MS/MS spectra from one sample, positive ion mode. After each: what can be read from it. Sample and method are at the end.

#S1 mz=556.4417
89.0598 100 C4H9O2+
133.0860 64
371.2278 21 C16H35O9+ (loss of C12H27N)
85.1013 21 C6H13+
177.1123 18 C8H17O4+
243.2320 7 C15H31O2+
87.0442 6 C4H7O2+
103.0754 6 C5H11O2+
229.2162 4 C14H29O2+
87.0806 4
85.0649 4
239.1488 4
Assignment: Tentatively Octaethylene glycol monododecyl ether, CCCCCCCCCCCCOCCOCCOCCOCCOCCOCCOCCOCCO or a related isomer (C28H58O9, [M+NH4]+). Likely class: Organooxygen compounds. Retention time: 652 s.
Chance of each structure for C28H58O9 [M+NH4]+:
- Octaethylene glycol monododecyl ether, CCCCCCCCCCCCOCCOCCOCCOCCOCCOCCOCCOCCO (55%)
- something else (45%)

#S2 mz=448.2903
129.0183 100 C5H5O4+
185.0811 82 C9H13O4+
157.0135 77 C6H5O5+
167.1068 66 C10H15O2+
85.0650 54 C5H9O+
259.1539 35 C13H23O5+ (loss of C9H19NO3)
217.0342 34 C8H9O7+
125.0961 29 C8H13O+
139.0027 25
107.0855 24 C8H11+
149.0962 22
103.0756 21 C5H11O2+
213.0759 21 C10H13O5+
121.1013 20
95.0855 19 C7H11+
109.0650 18 C7H9O+
273.0970 17
81.0701 16 C6H9+
185.1177 15 C10H17O3+
93.0700 14 C7H9+
95.0493 13 C6H7O+
89.0598 12 C4H9O2+
99.0443 11 C5H7O2+
123.0806 11
105.0700 10 C8H9+
139.1115 10 C9H15O+
111.0807 8 C7H11O+
131.0860 8 C10H11+
Assignment: Likely formula C22H38O8 ([M+NH4]+, ion C22H42NO8+). Retention time: 653 s.

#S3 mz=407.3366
89.0598 100
85.1013 73 C6H13+
87.0442 12 C4H7O2+
103.0755 11 C5H11O2+
131.1067 11 C7H15O2+
83.0858 9 C6H11+
87.0806 8 C5H11O+
141.1637 7 C10H21+
229.2164 7 C14H29O2+ (loss of C8H18O4)
133.0860 6
243.2319 5 C15H31O2+ (loss of C7H16O4)
99.1169 5 C7H15+
185.1901 4 C12H25O+
287.2587 4
147.1019 4
117.0911 4
97.1014 3
Assignment: Tentatively Laureth-5, CCCCCCCCCCCCOCCOCCOCCOCCOCCO or a related isomer (C22H46O6, [M+H]+). Likely class: Organooxygen compounds. Retention time: 653 s.

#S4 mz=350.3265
151.0966 100 C6H15O4+ (loss of C13H29N)
89.0598 76
85.1013 52 C6H13+
333.3001 27 C19H41O4+ (loss of NH3)
133.0860 22
87.0443 6 C4H7O2+
107.0705 5 C4H11O3+
93.0699 5 C7H9+
243.2322 4
99.1168 4
319.2845 3
Assignment: Tentatively 2-[2-(2-tridecoxyethoxy)ethoxy]ethanol, CCCCCCCCCCCCCOCCOCCOCCO or a related isomer (C19H40O4, [M+NH4]+). Likely class: Organooxygen compounds. Retention time: 658 s.
Chance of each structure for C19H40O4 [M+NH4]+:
- 2-[2-(2-tridecoxyethoxy)ethoxy]ethanol, CCCCCCCCCCCCCOCCOCCOCCO (56%)
- something else (44%)

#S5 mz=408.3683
89.0598 100
363.3110 65 C20H43O5+ (loss of C2H7N)
408.3669 33 C22H50NO5+ precursor
133.0860 33
195.1229 28 C8H19O5+
85.1013 25 C6H13+
263.2008 14
295.2270 9
251.0470 9
177.1125 7
90.0631 7
229.2166 6
131.1068 6 C7H15O2+
107.0704 4 C4H11O3+
134.0893 4
257.2482 4
287.2585 4
151.0968 4
280.2278 4
87.0443 3
83.0857 3
Assignment: Tentatively 2-[2-[2-(2-tetradecoxyethoxy)ethoxy]ethoxy]ethanol, CCCCCCCCCCCCCCOCCOCCOCCOCCO or a related isomer (C22H46O5, [M+NH4]+). Likely class: Organooxygen compounds. Retention time: 658 s.
Chance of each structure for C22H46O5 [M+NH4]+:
- 2-[2-[2-(2-tetradecoxyethoxy)ethoxy]ethoxy]ethanol, CCCCCCCCCCCCCCOCCOCCOCCOCCO (57%)
- something else (43%)

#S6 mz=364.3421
89.0598 100
85.1013 57 C6H13+
90.0632 20
243.2323 19
151.0968 19 C6H15O4+
103.0752 19 C5H11O2+
319.2853 18 C18H39O4+ (loss of C2H7N)
103.0391 18 C4H7O3+
185.1543 13 C11H21O2+ (loss of C9H25NO2)
107.0703 10 C4H11O3+
86.1047 10
133.0863 10
87.0442 10 C4H7O2+
87.0807 9 C5H11O+
99.1169 8 C7H15+
315.1966 7
147.0658 7
101.0596 7 C5H9O2+
85.0650 7 C5H9O+
95.0860 6 C7H11+
141.1643 5 C10H21+
195.1227 5
125.0965 5 C8H13O+
147.1169 5 C11H15+
83.0856 5 C6H11+
97.1014 4 C7H13+
185.1900 4 C12H25O+ (loss of C8H21NO3)
117.0548 4 C5H9O3+
Assignment: Likely formula C20H42O4 ([M+NH4]+, ion C20H46NO4+). Retention time: 662 s.
Chance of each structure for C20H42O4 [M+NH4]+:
- 2-[2-(2-tetradecoxyethoxy)ethoxy]ethanol, CCCCCCCCCCCCCCOCCOCCOCCO (11%)
- something else (89%)

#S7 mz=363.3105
89.0598 100
85.1013 39 C6H13+
133.0860 12
131.1067 9 C7H15O2+
195.1228 7 C8H19O5+ (loss of C12H24)
87.0442 7 C4H7O2+
83.0858 6 C6H11+
229.2168 4 C14H29O2+ (loss of C6H14O3)
107.0704 4
85.0650 4
103.0753 4
95.0857 4
287.2591 3
121.1014 3
87.0807 3
Assignment: Tentatively 3,6,9,12-Tetraoxatetracosan-1-ol, CCCCCCCCCCCCOCCOCCOCCOCCO or a related isomer (C20H42O5, [M+H]+). Likely class: Organooxygen compounds. Retention time: 662 s.
Chance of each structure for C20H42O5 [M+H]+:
- 3,6,9,12-Tetraoxatetracosan-1-ol, CCCCCCCCCCCCOCCOCCOCCOCCO (29%)
- 2-[2-[2-[2-(3-methylundecoxy)ethoxy]ethoxy]ethoxy]ethanol, CCCCCCCCC(C)CCOCCOCCOCCOCCO (3%)
- something else (68%)

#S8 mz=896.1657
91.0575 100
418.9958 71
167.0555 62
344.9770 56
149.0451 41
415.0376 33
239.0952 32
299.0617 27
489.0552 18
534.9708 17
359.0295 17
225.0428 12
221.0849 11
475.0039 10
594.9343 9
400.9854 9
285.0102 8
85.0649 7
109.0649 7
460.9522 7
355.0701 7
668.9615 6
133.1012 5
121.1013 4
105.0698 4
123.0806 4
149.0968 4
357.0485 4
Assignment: By mass alone: 109.0649 C7H9O+, 85.0649 C5H9O+. Retention time: 663 s.

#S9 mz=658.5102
89.0598 100 C4H9O2+
133.0860 74
177.1123 21 C8H17O4+
459.2803 21 C20H43O11+ (loss of C13H29N)
87.0442 7 C4H7O2+
283.1757 3
131.0704 3
Assignment: Likely formula C33H68O11 ([M+NH4]+, ion C33H72NO11+). Likely class: Organooxygen compounds. Retention time: 664 s.
Chance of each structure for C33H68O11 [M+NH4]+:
- C13-Alcohol-10-ethoxylate, CCCCCCCCCCCCCOCCOCCOCCOCCOCCOCCOCCOCCOCCOCCO (23%)
- CCCCCCCCCCCC(C)OCCOCCOCCOCCOCCOCCOCCOCCOCCOCCO (20%)
- CC(C)CCCCCCCCCCOCCOCCOCCOCCOCCOCCOCCOCCOCCOCCO (5%)
- something else (52%)

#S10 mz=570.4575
89.0598 100 C4H9O2+
133.0859 42
85.1013 28 C6H13+
177.1122 15 C8H17O4+
257.2476 12 C16H33O2+
117.0910 9 C6H13O2+
371.2278 9 C16H35O9+ (loss of C13H29N)
301.2739 8 C18H37O3+
87.0442 7 C4H7O2+
97.1012 7 C7H13+
111.1169 6 C8H15+
131.1067 5 C7H15O2+
213.2213 4 C14H29O+
553.4313 3
99.1169 3
83.0857 3
Assignment: Likely formula C29H60O9 ([M+NH4]+, ion C29H64NO9+). Likely class: Organooxygen compounds. Retention time: 665 s.
Chance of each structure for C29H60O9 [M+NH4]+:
- CCCCCCCCCCCCCOCCOCCOCCOCCOCCOCCOCCOCCO (24%)
- CCCCCCCCCCCCOCCOCCOCCOCCOCCOCCOCCOCCOC (4%)
- CC(C)CCCCCCCCCCOCCOCCOCCOCCOCCOCCOCCOCCO (3%)
- something else (69%)

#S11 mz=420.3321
199.1330 100 C11H19O3+
183.1381 15 C11H19O2+
327.2533 13 C19H35O4+ (loss of C3H11NO2)
103.0754 12 C5H11O2+
109.1013 9 C8H13+
94.0652 7
220.1697 6 C14H22NO+
259.1909 6 C14H27O4+ (loss of C8H19NO2)
127.1118 5 C8H15O+
111.1169 4 C8H15+
95.0856 4
129.1274 4
277.2008 4
95.0493 3
Assignment: Tentatively Bis(2-butoxyethyl) decanedioate, CCCCOCCOC(=O)CCCCCCCCC(=O)OCCOCCCC or a related isomer (C22H42O6, [M+NH4]+). Retention time: 665 s.

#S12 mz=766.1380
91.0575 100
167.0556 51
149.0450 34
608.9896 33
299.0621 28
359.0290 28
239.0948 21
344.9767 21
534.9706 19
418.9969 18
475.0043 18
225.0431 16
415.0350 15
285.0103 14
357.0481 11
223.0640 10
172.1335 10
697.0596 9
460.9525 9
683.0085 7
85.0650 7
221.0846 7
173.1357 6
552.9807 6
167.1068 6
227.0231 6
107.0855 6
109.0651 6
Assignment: Likely siloxane background ion. Retention time: 665 s.

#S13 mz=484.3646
89.0598 100
229.1800 97 C13H25O3+
85.1013 56 C6H13+
90.0631 29
133.0861 27
86.1046 18
134.0893 16
97.1013 12 C7H13+
117.0910 12 C6H13O2+
467.3864 10
87.0442 10 C4H7O2+
91.0637 10
95.0492 9 C6H7O+
95.0856 9 C7H11+
121.1011 9
303.2813 8
85.0649 7 C5H9O+
133.1014 7
107.0857 7 C8H11+
284.1801 7
285.1805 7
83.0857 7 C6H11+
125.0962 6 C8H13O+
135.0911 6
283.1756 6
93.0700 6 C7H9+
167.1072 6 C10H15O2+
151.1121 6 C10H15O+
Assignment: Likely formula C27H46O6 ([M+NH4]+, ion C27H50NO6+). A better scan would help confirm this. Retention time: 666 s.

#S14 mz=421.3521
89.0598 100
85.1013 77 C6H13+
158.1177 37
140.1070 35
103.0754 31 C5H11O2+
421.3539 28 C23H49O6+ precursor
95.0856 22 C7H11+
141.1107 20
159.1212 17
87.0806 14 C5H11O+
243.2323 12 C15H31O2+ (loss of C8H18O4)
81.0701 11 C6H9+
200.1365 11
97.1012 11 C7H13+
131.1070 11 C7H15O2+
83.0857 10 C6H11+
107.0858 9 C8H11+
121.1013 9
85.0649 9 C5H9O+
142.1228 9
403.3403 8
199.1325 8 C11H19O3+
123.0806 8
133.0860 8
87.0442 8 C4H7O2+
109.1012 7 C8H13+
133.1015 7
93.0700 7 C7H9+
Assignment: Tentative composition C23H49O6+. This ion alone may not settle the call. Retention time: 666 s.

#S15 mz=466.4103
89.0598 100
255.2321 76 C16H31O2+
85.1013 48 C6H13+
149.0963 38
239.1489 37 C10H23O6+
421.3525 33 C23H49O6+ (loss of C2H7N)
167.1068 32 C10H15O2+
133.0862 28
243.2323 17 C15H31O2+
121.1013 17
103.0755 15 C5H11O2+
131.0856 13 C10H11+
107.0854 13 C8H11+
131.1067 13 C7H15O2+
185.1173 12 C10H17O3+
282.2793 11
81.0699 11 C6H9+
125.0962 11 C8H13O+
166.1225 11 C10H16NO+
85.0650 11 C5H9O+
95.0855 10 C7H11+
257.2481 10
123.0804 10
93.0700 9 C7H9+
177.1128 9
229.2164 8 C14H29O2+
83.0858 8 C6H11+
87.0444 7 C4H7O2+
Assignment: Likely formula C25H52O6 ([M+NH4]+, ion C25H56NO6+). Likely class: Organooxygen compounds. A better scan would help confirm this. Retention time: 667 s.
Chance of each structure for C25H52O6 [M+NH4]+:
- CCCCCCCCCCCCOCCOCCOCC(C)OCC(C)OCC(C)O (in silico) (9%)
- CCCCCCCCCCCCOCC(C)OCC(C)OCC(C)OCCOCCO (5%)
- something else (86%)

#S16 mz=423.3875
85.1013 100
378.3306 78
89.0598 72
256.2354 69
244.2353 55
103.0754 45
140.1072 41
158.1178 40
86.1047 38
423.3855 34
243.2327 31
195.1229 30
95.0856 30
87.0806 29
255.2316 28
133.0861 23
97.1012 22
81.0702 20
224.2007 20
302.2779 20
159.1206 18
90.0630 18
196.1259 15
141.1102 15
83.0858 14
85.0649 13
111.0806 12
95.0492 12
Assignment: Tentative composition C23H52NO5+. What was isolated is the M+1 isotope of that ion. Retention time: 668 s.

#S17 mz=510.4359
89.0598 100
255.2320 56 C16H31O2+
133.0859 41
283.1750 41 C12H27O7+
510.4358 37 C27H60NO7+ precursor
85.0649 36 C5H9O+
85.1013 34 C6H13+
465.3793 26 C25H53O7+ (loss of C2H7N)
257.2482 21 C16H33O2+
177.1121 16
95.0855 16 C7H11+
121.1012 16
167.1070 15 C10H15O2+
149.0965 14
107.0856 14 C8H11+
81.0701 13 C6H9+
131.1067 13 C7H15O2+
119.0857 13 C9H11+
93.0701 12 C7H9+
195.1224 12 C8H19O5+
207.1381 12 C13H19O2+
133.1012 11
97.1012 11 C7H13+
123.0807 11
95.0493 11 C6H7O+
151.1121 10 C10H15O+
125.0963 10 C8H13O+
87.0441 10 C4H7O2+
Assignment: Likely formula C27H56O7 ([M+NH4]+, ion C27H60NO7+). Likely class: Organooxygen compounds. A better scan would help confirm this. Retention time: 668 s.
Chance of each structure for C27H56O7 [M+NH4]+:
- CCCCCCCCCCCCOCC(C)OCC(C)OCC(C)OCCOCCOCCO (15%)
- CCCCCCCCCCCCCCCOCCOCCOCCOCCOCCOCCO (4%)
- something else (81%)

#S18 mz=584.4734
89.0598 100 C4H9O2+
85.1013 45 C6H13+
229.2164 30 C14H29O2+
131.1067 15 C7H15O2+
273.2425 10 C16H33O3+
117.0910 8 C6H13O2+
87.0442 7 C4H7O2+
141.1640 7 C10H21+
177.1123 6 C8H17O4+
133.0861 6
83.0858 6 C6H11+
85.0649 5 C5H9O+
99.1169 5 C7H15+
287.2581 5 C17H35O3+
185.1900 4 C12H25O+
175.1329 4
87.0806 3
93.0700 3
Assignment: Tentatively CCCCCCCCCCCCCCOCCOCCOCCOCCOCCOCCOCCOCCO or a related isomer (C30H62O9, [M+NH4]+). Likely class: Organooxygen compounds. Retention time: 669 s.

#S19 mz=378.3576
89.0598 100
85.1013 39 C6H13+
86.1046 13
333.2999 12 C19H41O4+ (loss of C2H7N)
131.1068 12 C7H15O2+
90.0631 12
257.2476 10
87.0442 9 C4H7O2+
103.0754 7 C5H11O2+
97.1012 7 C7H13+
151.0968 6 C6H15O4+
87.0806 5 C5H11O+
147.1014 5 C7H15O3+
133.0861 4
111.1171 4
117.0909 4
315.2908 3
Assignment: Tentatively 2-[2-(2-pentadecoxyethoxy)ethoxy]ethanol, CCCCCCCCCCCCCCCOCCOCCOCCO or a related isomer (C21H44O4, [M+NH4]+). Likely class: Organooxygen compounds. Retention time: 670 s.
Chance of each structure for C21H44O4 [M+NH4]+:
- 2-[2-(2-pentadecoxyethoxy)ethoxy]ethanol, CCCCCCCCCCCCCCCOCCOCCOCCO (28%)
- something else (72%)

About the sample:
Source given for the study: environmental samples
Instrument: Q Exactive
Study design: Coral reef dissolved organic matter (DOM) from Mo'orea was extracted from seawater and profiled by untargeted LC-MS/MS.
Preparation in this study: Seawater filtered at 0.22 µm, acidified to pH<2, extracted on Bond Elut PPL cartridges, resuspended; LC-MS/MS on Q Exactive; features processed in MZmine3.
Material: seawater DOM (PPL extract)
Method: Q Exactive LC-MS/MS, PPL extract
Setting: coral reef, Mo'orea
Data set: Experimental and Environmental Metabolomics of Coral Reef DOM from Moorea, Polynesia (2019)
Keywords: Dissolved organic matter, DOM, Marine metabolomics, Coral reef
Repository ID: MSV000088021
